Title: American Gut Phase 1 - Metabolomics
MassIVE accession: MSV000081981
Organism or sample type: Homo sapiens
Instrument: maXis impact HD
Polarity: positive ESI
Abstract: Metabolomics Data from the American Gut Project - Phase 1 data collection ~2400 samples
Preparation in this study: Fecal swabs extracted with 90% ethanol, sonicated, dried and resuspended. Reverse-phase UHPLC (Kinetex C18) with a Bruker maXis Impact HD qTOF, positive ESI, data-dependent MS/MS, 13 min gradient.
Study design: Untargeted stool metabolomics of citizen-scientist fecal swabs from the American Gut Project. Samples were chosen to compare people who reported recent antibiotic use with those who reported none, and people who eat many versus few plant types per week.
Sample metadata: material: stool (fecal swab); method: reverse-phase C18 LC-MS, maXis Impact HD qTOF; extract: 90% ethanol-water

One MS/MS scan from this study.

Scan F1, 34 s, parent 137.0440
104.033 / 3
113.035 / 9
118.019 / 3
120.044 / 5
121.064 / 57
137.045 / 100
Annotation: Best ion formula, uncertain: C4H9O5+. A better scan would help confirm this.
